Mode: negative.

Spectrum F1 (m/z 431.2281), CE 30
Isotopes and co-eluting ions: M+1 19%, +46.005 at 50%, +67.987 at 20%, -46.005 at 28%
395.296 22
306.215 10
304.305 12
295.196 13
152.038 11
121.066 100 C8H9O-
99.045 14 C5H7O2-
97.066 17 C6H9O-
87.009 17 C3H3O3-
59.014 62 C2H3O2-
Assignment: Composition C21H35O9-; not identified further. A better scan would help confirm this. (p = 0.95). It comes off at 3.9 min.

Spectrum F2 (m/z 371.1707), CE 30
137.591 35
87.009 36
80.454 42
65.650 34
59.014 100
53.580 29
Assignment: Composition C18H27O8-; not identified further. The spectrum may be mixed. It comes off at 4.0 min.

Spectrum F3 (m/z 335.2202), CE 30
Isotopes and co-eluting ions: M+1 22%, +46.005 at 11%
253.217 100 C16H29O2-
169.317 7
106.433 7
100.364 7
73.030 7 C3H5O2-
63.685 8
59.014 14 C2H3O2-
Assignment: Composition C18H32NaO4-; not identified further. This ion alone may not settle the call. (p = 0.93). It comes off at 4.0 min.

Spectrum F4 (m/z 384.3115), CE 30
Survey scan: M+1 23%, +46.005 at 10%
329.644 6
303.233 11 C20H31O2-
134.905 6
59.014 100 C2H3O2-
Assignment: Composition C22H42NO4-; not identified further. (p = 0.97). It comes off at 4.0 min.
Chance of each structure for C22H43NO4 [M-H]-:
[(2R,3S)-2-acetamido-1-hydroxyoctadecan-3-yl] acetate, CCCCCCCCCCCCCCCC(OC(C)=O)C(CO)NC(C)=O 0.04
1,2-diacetylsphingosine, CCCCCCCCCCCCCCCC(O)C(COC(C)=O)NC(C)=O 0.04
not listed 0.92

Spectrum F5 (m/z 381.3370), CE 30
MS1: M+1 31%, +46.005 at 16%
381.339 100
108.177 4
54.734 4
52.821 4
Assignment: Ion formula probably C24H45O3-. A better scan would help confirm this. It comes off at 4.0 min.

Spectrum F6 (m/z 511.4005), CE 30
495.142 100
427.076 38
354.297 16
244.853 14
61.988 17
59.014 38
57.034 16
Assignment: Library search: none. No formula scored well. The spectrum may be mixed. It comes off at 4.0 min.

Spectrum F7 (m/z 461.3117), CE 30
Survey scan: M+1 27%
255.232 26
213.208 5
163.062 10
110.886 5
99.045 6 C5H7O2-
97.066 7 C6H9O-
87.009 7 C3H3O3-
59.014 100 C2H3O2-
Assignment: Ion formula probably C24H45O8-. A better scan would help confirm this. (p = 0.85). It comes off at 4.0 min.

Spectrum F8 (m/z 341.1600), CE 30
283.264 36
215.964 22
167.070 27
75.009 100 C2H3O3-
73.030 28 C3H5O2-
Assignment: Ion formula probably C17H25O7-. (p = 0.86) The spectrum may be mixed. It comes off at 4.0 min.

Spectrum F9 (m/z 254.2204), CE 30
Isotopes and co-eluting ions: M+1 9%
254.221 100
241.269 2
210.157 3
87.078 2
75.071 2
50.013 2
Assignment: Ion formula probably C16H29O2-. The selected precursor is its M+1 isotope peak. It comes off at 4.0 min.

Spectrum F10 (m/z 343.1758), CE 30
102.353 26
74.322 25
59.014 100 C2H3O2-
52.898 27
Assignment: Composition C17H27O7-; not identified further. A better scan would help confirm this. (p = 0.96) The spectrum may be mixed. It comes off at 4.0 min.

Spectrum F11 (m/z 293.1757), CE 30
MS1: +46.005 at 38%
293.175 46 precursor
249.187 53 C16H25O2-
241.932 42
193.160 100 C13H21O-
160.843 43
Assignment: Ion C17H25O4-, likely [M-H]- of C17H26O4; structure open. (p = 0.89). It comes off at 4.0 min.

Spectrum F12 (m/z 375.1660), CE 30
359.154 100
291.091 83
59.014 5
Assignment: Ion formula probably C17H27O9-. A better scan would help confirm this. Much of the strong signal is not assigned to this ion. The spectrum may be mixed. It comes off at 4.0 min.

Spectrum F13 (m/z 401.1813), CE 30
255.233 5
193.158 3
59.014 100 C2H3O2-
53.572 3
Assignment: Ion formula probably C19H29O9-. (p = 0.85) The spectrum may be mixed. It comes off at 4.0 min.

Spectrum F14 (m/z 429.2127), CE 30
281.249 80
109.071 24
87.009 32 C3H3O3-
59.014 100 C2H3O2-
Assignment: Ion formula probably C21H33O9-. A better scan would help confirm this. (p = 0.71) The spectrum may be mixed. It comes off at 4.0 min.

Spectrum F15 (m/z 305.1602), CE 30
268.128 22
174.147 24
141.017 42
113.061 27 C6H9O2-
59.014 100 C2H3O2-
Assignment: Ion formula probably C14H25O7-. (p = 0.84) The spectrum may be mixed. It comes off at 4.0 min.

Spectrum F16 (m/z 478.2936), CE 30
284.186 30 C15H26NO4-
281.249 100 C18H33O2-
61.988 73
Assignment: Ion formula probably C23H45NO7P-. (p = 0.71). It comes off at 4.0 min.

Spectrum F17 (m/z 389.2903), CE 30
132.964 5
112.088 4
91.610 6
82.814 5
79.750 5
59.014 100 C2H3O2-
Assignment: Composition C21H41O6-; not identified further. (p = 0.94) The spectrum may be mixed. It comes off at 3.9 min.

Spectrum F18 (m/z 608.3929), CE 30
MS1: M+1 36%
534.356 51 C27H53NO7P-
310.285 7
309.280 100 C20H37O2-
224.069 10 C7H15NO5P-
Assignment: A weak lead: LPC 20:1 or its isomer PC O-20:1, C28H56NO7P, [M+CH3COO]-. (p = 0.65). It comes off at 4.0 min.

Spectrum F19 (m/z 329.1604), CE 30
329.161 85 precursor
285.223 66
276.253 18
143.072 39 C7H11O3-
111.867 19
99.045 23 C5H7O2-
87.009 55 C3H3O3-
59.014 100 C2H3O2-
Assignment: Ion formula probably C16H25O7-. A better scan would help confirm this. (p = 0.83) The spectrum may be mixed. It comes off at 4.0 min.

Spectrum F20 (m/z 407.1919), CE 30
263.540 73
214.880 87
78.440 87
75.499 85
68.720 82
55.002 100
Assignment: Ion formula probably C18H31O10-. A better scan would help confirm this. Much of the strong signal is not assigned to this ion. The spectrum may be mixed. It comes off at 3.9 min.

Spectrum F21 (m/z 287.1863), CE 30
287.186 7 precursor
269.103 5
227.974 19
203.973 9
125.867 5
87.009 6 C3H3O3-
59.014 100 C2H3O2-
Assignment: Ion formula probably C15H27O5-. A better scan would help confirm this. (p = 0.88) The spectrum may be mixed. It comes off at 3.9 min.

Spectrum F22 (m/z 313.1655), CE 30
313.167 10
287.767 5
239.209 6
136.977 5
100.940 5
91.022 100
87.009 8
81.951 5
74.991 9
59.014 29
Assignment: Ion formula probably C16H25O6-. A better scan would help confirm this. Much of the strong signal is not assigned to this ion. The spectrum may be mixed. It comes off at 3.9 min.

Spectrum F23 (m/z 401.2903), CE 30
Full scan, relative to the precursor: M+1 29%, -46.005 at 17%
273.081 10
204.715 10
168.550 9
146.722 9
129.520 9
103.921 9
59.014 100 C2H3O2-
Assignment: Composition C22H41O6-; not identified further. (p = 0.96). It comes off at 4.0 min.

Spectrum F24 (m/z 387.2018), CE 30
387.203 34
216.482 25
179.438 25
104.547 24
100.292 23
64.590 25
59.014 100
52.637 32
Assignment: Composition C19H31O8-; not identified further. A better scan would help confirm this. Much of the strong signal is not assigned to this ion. The spectrum may be mixed. It comes off at 4.0 min.

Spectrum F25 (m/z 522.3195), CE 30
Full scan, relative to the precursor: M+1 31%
522.320 100 precursor
490.295 36 C24H45NO7P-
421.276 13 C24H40NO3P-•
403.263 16 C21H40O5P-
267.267 10
256.082 8
168.880 9
96.958 8
79.093 8
69.941 9
61.988 18
Assignment: Ion formula probably C25H49NO8P-. (p = 0.59). It comes off at 4.0 min.

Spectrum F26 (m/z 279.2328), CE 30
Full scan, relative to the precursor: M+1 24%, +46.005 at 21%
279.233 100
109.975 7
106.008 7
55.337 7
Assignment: Ion formula probably C18H31O2-. A better scan would help confirm this. It comes off at 4.0 min.

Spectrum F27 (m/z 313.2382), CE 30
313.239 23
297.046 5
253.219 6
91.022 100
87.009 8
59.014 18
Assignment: Composition C18H33O4-; not identified further. A better scan would help confirm this. Much of the strong signal is not assigned to this ion. The spectrum may be mixed. It comes off at 4.0 min.

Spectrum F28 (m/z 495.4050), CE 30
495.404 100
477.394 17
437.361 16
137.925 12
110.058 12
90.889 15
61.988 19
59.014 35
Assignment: Ion formula probably C30H55O5-. The call may need more than this one scan. The spectrum may be mixed. It comes off at 3.9 min.

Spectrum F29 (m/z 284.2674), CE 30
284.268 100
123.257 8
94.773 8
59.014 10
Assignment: Ion formula probably C18H35O2-. The selected precursor is its M+1 isotope peak. It comes off at 4.0 min.

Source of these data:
Organism or sample type: Caenorhabditis elegans
Instrument: Thermo Orbitrap ID-X Tribrid
Study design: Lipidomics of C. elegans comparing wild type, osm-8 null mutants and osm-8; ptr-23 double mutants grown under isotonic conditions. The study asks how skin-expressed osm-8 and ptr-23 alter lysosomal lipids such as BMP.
This injection: medium: NGM plates with OP50, 51 mM NaCl; genotype: wild type; material: whole worms (day 1 adults); method: negative mode lipidomics, C18; time: day 1 adult
Study: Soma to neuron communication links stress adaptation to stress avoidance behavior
